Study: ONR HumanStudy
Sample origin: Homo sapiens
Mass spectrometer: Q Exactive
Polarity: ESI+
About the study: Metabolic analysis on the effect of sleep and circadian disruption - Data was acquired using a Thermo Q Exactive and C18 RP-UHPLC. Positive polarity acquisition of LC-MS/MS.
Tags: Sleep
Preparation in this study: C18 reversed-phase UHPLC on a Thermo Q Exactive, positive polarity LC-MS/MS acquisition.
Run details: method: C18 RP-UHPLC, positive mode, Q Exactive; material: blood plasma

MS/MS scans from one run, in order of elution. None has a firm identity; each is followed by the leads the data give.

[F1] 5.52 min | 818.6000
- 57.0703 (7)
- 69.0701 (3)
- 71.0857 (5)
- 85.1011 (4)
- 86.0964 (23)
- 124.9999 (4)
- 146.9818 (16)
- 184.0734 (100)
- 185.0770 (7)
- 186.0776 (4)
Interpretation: Likely formula C48H84NO7P ([M+H]+, ion C48H85NO7P+). Confidence 0.87.
Fragment ions: m/z 184.0734 C5H15NO4P+ | m/z 124.9999 C2H6O4P+ | m/z 86.0964 C5H12N+ | m/z 85.1011 C6H13+ | m/z 71.0857 C5H11+ | m/z 57.0703 C4H9+

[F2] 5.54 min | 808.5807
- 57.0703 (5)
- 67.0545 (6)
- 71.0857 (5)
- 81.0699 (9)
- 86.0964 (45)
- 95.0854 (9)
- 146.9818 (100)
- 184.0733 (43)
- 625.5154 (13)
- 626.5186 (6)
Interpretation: Tentative composition C44H84NNaO8P+. Confidence 0.77.
Fragment ions: m/z 146.9818 C2H5NaO4P+ | m/z 95.0854 C7H11+ | m/z 86.0964 C5H12N+ | m/z 81.0699 C6H9+ | m/z 71.0857 C5H11+ | m/z 67.0545 C5H7+ | m/z 57.0703 C4H9+

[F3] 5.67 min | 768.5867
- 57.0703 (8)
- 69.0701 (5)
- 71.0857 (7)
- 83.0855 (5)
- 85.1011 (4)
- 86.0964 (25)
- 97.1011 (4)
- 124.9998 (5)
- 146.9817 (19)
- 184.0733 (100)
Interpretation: Tentative composition C44H83NO7P+. Confidence 0.85.
Fragment ions: m/z 184.0733 C5H15NO4P+ | m/z 124.9998 C2H6O4P+ | m/z 86.0964 C5H12N+ | m/z 85.1011 C6H13+ | m/z 83.0855 C6H11+ | m/z 71.0857 C5H11+ | m/z 69.0701 C5H9+ | m/z 57.0703 C4H9+

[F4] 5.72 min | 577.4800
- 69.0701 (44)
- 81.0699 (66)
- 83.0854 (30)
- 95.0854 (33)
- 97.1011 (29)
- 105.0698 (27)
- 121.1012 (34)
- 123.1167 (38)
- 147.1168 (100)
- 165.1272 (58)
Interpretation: A weak lead: FA 36:3;O4, C36H66O6, [M+H-H2O]+. A better scan would help confirm this. Confidence 0.56.
Fragment ions: m/z 165.1272 C11H17O+ | m/z 147.1168 C11H15+ | m/z 123.1167 C9H15+ | m/z 121.1012 C9H13+ | m/z 105.0698 C8H9+ | m/z 97.1011 C7H13+ | m/z 95.0854 C7H11+ | m/z 83.0854 C6H11+ | m/z 81.0699 C6H9+ | m/z 69.0701 C5H9+

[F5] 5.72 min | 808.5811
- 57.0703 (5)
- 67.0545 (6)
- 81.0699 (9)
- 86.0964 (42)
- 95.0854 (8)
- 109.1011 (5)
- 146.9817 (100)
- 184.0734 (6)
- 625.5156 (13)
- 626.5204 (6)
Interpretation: Likely formula C44H84NO8P ([M+Na]+, ion C44H84NNaO8P+). Likely class: Glycerophospholipids. Confidence 0.73.
Fragment ions: m/z 146.9817 C2H5NaO4P+ | m/z 109.1011 C8H13+ | m/z 95.0854 C7H11+ | m/z 86.0964 C5H12N+ | m/z 81.0699 C6H9+ | m/z 67.0545 C5H7+ | m/z 57.0703 C4H9+

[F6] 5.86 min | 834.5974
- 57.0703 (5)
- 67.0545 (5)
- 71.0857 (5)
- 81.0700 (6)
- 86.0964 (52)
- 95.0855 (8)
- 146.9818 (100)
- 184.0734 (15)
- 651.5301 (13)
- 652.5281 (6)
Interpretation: Likely formula C46H86NO8P ([M+Na]+, ion C46H86NNaO8P+). Confidence 0.83.
Fragment ions: m/z 146.9818 C2H5NaO4P+ | m/z 95.0855 C7H11+ | m/z 86.0964 C5H12N+ | m/z 81.0700 C6H9+ | m/z 71.0857 C5H11+ | m/z 67.0545 C5H7+ | m/z 57.0703 C4H9+

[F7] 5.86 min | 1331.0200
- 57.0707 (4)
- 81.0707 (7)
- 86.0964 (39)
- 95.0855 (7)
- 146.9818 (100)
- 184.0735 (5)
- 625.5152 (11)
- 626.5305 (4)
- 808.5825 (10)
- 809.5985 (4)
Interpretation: By mass alone: 95.0855 C7H11+, 86.0964 C5H12N+, 81.0707 C6H9+.

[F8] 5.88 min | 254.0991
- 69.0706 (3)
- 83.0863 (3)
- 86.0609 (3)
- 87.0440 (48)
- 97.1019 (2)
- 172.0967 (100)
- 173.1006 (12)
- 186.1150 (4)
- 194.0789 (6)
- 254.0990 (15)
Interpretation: Tentatively 2-[acetyl(2-acetyloxyethyl)amino]ethyl acetate, CC(=O)OCCN(CCOC(C)=O)C(C)=O (C10H17NO5, [M+Na]+). Confidence 0.64.
Fragment ions: m/z 254.0990 C10H17NNaO5+ (precursor) | m/z 194.0789 C8H13NNaO3+ (loss of C2H4O2) | m/z 172.0967 C8H14NO3+ (loss of C2H3NaO2) | m/z 87.0440 C4H7O2+
Chance of each structure for C10H17NO5 [M+Na]+: 2-[acetyl(2-acetyloxyethyl)amino]ethyl acetate, CC(=O)OCCN(CCOC(C)=O)C(C)=O, p=64% | not listed, p=36%

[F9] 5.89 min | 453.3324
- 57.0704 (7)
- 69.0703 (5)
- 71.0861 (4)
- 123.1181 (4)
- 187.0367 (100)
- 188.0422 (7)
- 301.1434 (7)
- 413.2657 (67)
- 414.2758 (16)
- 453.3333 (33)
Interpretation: By mass alone: 69.0703 C5H9+, 57.0704 C4H9+.

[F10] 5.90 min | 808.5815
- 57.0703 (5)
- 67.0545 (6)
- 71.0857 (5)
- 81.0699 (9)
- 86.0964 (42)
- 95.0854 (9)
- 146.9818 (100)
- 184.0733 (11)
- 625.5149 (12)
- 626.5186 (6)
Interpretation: Likely formula C44H84NO8P ([M+Na]+, ion C44H84NNaO8P+). Confidence 0.73.
Fragment ions: m/z 146.9818 C2H5NaO4P+ | m/z 95.0854 C7H11+ | m/z 86.0964 C5H12N+ | m/z 81.0699 C6H9+ | m/z 71.0857 C5H11+ | m/z 67.0545 C5H7+ | m/z 57.0703 C4H9+

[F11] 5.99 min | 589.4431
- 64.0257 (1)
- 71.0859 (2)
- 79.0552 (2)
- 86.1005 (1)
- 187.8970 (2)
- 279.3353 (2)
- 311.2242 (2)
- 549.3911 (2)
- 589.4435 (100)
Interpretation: Tentative composition C36H61O6+. A better scan would help confirm this.

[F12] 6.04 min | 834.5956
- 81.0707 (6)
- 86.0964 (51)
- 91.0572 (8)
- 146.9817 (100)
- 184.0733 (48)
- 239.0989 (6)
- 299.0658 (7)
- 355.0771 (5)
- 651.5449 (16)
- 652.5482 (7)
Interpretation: Composition C48H85NO8P+; not identified further. A better scan would help confirm this. Confidence 0.93.
Fragment ions: m/z 651.5449 C40H76O4P+ | m/z 184.0733 C5H15NO4P+ | m/z 86.0964 C5H12N+ | m/z 81.0707 C6H9+

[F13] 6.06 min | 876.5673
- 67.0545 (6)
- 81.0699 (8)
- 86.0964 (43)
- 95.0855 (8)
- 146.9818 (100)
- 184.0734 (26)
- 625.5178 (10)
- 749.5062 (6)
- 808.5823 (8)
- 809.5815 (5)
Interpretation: By mass alone: 95.0855 C7H11+, 86.0964 C5H12N+, 81.0699 C6H9+, 67.0545 C5H7+.

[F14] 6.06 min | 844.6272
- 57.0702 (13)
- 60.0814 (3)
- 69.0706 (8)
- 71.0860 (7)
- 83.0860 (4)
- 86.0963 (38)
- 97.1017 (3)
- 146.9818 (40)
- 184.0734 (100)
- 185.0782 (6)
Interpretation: By mass alone: 86.0963 C5H12N+, 71.0860 C5H11+, 69.0706 C5H9+, 57.0702 C4H9+.

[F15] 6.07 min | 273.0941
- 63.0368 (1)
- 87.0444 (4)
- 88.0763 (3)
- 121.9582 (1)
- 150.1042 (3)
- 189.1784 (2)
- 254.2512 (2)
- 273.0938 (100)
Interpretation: Tentative composition C10H18NaO7+. This ion alone may not settle the call.

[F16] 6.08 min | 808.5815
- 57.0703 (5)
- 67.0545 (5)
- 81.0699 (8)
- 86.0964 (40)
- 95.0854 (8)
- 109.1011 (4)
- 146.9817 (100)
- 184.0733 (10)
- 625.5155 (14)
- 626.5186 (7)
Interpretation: Tentative composition C44H84NNaO8P+. Confidence 0.81.
Fragment ions: m/z 146.9817 C2H5NaO4P+ | m/z 109.1011 C8H13+ | m/z 95.0854 C7H11+ | m/z 86.0964 C5H12N+ | m/z 81.0699 C6H9+ | m/z 67.0545 C5H7+ | m/z 57.0703 C4H9+

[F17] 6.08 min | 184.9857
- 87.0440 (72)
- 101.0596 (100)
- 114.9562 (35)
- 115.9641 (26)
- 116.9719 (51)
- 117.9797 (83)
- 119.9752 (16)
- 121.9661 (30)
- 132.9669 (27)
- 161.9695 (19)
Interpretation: Reads as inorganic or metal-containing ion. Confidence 0.80.

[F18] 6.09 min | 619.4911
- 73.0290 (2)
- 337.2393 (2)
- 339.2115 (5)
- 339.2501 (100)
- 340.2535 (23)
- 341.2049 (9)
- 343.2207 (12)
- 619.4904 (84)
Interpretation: Tentative composition C36H68NaO6+. Confidence 0.61.
Fragment ions: m/z 619.4904 C36H68NaO6+ (precursor) | m/z 339.2501 C18H36NaO4+

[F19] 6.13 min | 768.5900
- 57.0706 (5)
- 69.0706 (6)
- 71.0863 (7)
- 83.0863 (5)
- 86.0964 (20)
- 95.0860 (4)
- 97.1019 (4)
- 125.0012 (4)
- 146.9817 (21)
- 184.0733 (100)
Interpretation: Tentative composition C44H83NO7P+. Confidence 0.85.
Fragment ions: m/z 184.0733 C5H15NO4P+ | m/z 86.0964 C5H12N+ | m/z 83.0863 C6H11+ | m/z 71.0863 C5H11+ | m/z 69.0706 C5H9+ | m/z 57.0706 C4H9+

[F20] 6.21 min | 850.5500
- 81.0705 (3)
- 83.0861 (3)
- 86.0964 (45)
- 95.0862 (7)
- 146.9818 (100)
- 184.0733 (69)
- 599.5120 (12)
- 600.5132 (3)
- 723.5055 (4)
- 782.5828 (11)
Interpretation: By mass alone: 95.0862 C7H11+, 86.0964 C5H12N+.

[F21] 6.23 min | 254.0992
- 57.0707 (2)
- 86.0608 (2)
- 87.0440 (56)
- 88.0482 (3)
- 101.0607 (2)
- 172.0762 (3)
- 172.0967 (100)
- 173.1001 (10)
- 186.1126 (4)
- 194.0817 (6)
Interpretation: Tentatively 2-[acetyl(2-acetyloxyethyl)amino]ethyl acetate, CC(=O)OCCN(CCOC(C)=O)C(C)=O (C10H17NO5, [M+Na]+). Confidence 0.65.
Fragment ions: m/z 194.0817 C10H12NO3+ (loss of H5NaO2) | m/z 172.0967 C8H14NO3+ (loss of C2H3NaO2) | m/z 87.0440 C4H7O2+
Chance of each structure for C10H17NO5 [M+Na]+: 2-[acetyl(2-acetyloxyethyl)amino]ethyl acetate, CC(=O)OCCN(CCOC(C)=O)C(C)=O, p=65% | not listed, p=35%

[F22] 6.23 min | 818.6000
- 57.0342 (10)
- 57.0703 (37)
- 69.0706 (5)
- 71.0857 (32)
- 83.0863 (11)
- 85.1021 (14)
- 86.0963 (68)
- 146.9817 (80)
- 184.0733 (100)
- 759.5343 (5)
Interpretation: By mass alone: 86.0963 C5H12N+, 85.1021 C6H13+, 83.0863 C6H11+, 71.0857 C5H11+, 69.0706 C5H9+, 57.0703 C4H9+, 57.0342 C3H5O+.

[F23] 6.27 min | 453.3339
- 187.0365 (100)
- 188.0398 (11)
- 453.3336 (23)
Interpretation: Tentative composition C28H46NaO3+. Confidence 0.58.
Fragment ions: m/z 453.3336 C28H46NaO3+ (precursor) | m/z 187.0365 C9H8NaO3+
Chance of each structure for C28H46O3 [M+Na]+: Cc1c(O)cc2c(c1C=O)OC(C)(CCCC(C)CCCC(C)CCCC(C)C)CC2, p=11% | Cc1cc(O)c(C=O)c2c1OC(C)(CCCC(C)CCCC(C)CCCC(C)C)CC2, p=10% | CC(=O)c1c(O)ccc2c1OC(C)(CCCC(C)CCCC(C)CCCC(C)C)CC2, p=6% | CC(=O)c1cc2c(cc1O)OC(C)(CCCC(C)CCCC(C)CCCC(C)C)CC2, p=4% | not listed, p=69%

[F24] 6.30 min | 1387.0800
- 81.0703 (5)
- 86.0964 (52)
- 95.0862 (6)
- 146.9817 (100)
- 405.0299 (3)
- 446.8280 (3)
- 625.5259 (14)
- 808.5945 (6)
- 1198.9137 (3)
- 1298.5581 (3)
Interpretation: By mass alone: 95.0862 C7H11+, 86.0964 C5H12N+. Possible markers: 86.0964 (leucine or isoleucine immonium).

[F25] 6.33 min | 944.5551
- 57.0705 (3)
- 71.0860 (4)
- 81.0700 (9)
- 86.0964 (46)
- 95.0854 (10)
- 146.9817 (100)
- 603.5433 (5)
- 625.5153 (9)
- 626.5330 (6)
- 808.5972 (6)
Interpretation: By mass alone: 95.0854 C7H11+, 86.0964 C5H12N+, 81.0700 C6H9+.

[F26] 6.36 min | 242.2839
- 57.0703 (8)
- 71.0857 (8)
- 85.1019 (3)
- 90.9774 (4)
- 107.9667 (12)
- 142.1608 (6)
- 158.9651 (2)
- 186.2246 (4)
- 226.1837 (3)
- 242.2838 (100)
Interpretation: Composition C16H36N+; not identified further.

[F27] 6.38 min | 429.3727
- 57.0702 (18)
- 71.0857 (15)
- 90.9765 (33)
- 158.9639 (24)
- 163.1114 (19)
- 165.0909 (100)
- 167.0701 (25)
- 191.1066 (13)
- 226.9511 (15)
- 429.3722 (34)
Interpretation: Likely formula C29H48O2 ([M+H]+, ion C29H49O2+). Confidence 0.75.
Fragment ions: m/z 429.3722 C29H49O2+ (precursor) | m/z 191.1066 C12H15O2+ | m/z 165.0909 C10H13O2+ | m/z 163.1114 C11H15O+ | m/z 71.0857 C5H11+ | m/z 57.0702 C4H9+
Chance of each structure: Cc1c(C)c2c(c(C)c1O)CCC(C)(C=CCC(C)CCCC(C)CCCC(C)C)O2 as [M+H]+, p=13% | Cc1c(C)c2c(c(C)c1O)CCC(C)(CCCC(C)CCCC(C)CCCC(C)(C)O)O2 as [M+H-H2O]+, p=7% | 13-hydroxy-alpha-tocopherol, Cc1c(C)c2c(c(C)c1O)CCC(C)(CCCC(C)CCCC(C)CCCC(C)CO)O2 as [M+H-H2O]+, p=4% | not listed, p=76%

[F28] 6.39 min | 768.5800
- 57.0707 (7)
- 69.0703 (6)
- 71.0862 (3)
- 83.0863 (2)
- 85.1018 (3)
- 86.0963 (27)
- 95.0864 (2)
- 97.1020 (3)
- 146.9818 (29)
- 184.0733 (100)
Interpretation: By mass alone: 86.0963 C5H12N+, 69.0703 C5H9+, 57.0707 C4H9+.

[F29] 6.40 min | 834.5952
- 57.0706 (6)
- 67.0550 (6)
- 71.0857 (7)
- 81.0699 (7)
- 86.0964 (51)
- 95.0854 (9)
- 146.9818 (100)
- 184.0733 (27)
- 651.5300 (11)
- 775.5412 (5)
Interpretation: Likely formula C46H86NO8P ([M+Na]+, ion C46H86NNaO8P+). Confidence 0.81.
Fragment ions: m/z 146.9818 C2H5NaO4P+ | m/z 95.0854 C7H11+ | m/z 86.0964 C5H12N+ | m/z 81.0699 C6H9+ | m/z 71.0857 C5H11+ | m/z 67.0550 C5H7+ | m/z 57.0706 C4H9+

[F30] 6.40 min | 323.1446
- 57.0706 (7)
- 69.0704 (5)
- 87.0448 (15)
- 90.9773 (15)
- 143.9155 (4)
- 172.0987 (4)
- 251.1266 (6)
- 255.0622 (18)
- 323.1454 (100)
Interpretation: By mass alone: 87.0448 C4H7O2+, 69.0704 C5H9+, 57.0706 C4H9+.

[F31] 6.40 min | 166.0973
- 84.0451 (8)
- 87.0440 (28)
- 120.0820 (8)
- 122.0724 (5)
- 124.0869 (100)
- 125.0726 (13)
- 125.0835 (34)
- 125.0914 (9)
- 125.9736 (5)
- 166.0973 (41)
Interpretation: Likely formula C8H11N3O ([M+H]+, ion C8H12N3O+). Confidence 0.87.
Fragment ions: m/z 166.0973 C8H12N3O+ (precursor) | m/z 124.0869 C6H10N3+ (loss of C2H2O) | m/z 84.0451 C4H6NO+ (loss of C4H6N2)
Chance of each structure for C8H11N3O [M+H]+: N-(2,5-dimethylpyrimidin-4-yl)acetamide, CC(=O)Nc1nc(C)ncc1C (in silico), p=9% | CC(=O)Nc1cnc(C)nc1C (in silico), p=4% | CC(=O)Nc1nc(C)cnc1C (in silico), p=4% | not listed, p=83%

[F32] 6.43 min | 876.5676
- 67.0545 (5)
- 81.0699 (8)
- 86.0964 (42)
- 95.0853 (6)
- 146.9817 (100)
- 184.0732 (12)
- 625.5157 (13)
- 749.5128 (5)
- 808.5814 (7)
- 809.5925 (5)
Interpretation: By mass alone: 95.0853 C7H11+, 86.0964 C5H12N+, 81.0699 C6H9+.

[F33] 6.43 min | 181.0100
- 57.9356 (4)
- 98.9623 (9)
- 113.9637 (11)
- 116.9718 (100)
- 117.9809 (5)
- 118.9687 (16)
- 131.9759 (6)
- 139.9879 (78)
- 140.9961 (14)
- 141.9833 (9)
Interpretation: Reads as inorganic or metal-containing ion. A better scan would help confirm this. Confidence 0.72.

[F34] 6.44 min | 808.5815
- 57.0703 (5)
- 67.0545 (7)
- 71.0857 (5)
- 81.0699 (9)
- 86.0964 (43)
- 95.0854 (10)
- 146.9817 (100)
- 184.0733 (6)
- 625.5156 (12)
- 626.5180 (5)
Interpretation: Likely formula C44H84NO8P ([M+Na]+, ion C44H84NNaO8P+). Confidence 0.73.
Fragment ions: m/z 146.9817 C2H5NaO4P+ | m/z 95.0854 C7H11+ | m/z 86.0964 C5H12N+ | m/z 81.0699 C6H9+ | m/z 71.0857 C5H11+ | m/z 67.0545 C5H7+ | m/z 57.0703 C4H9+
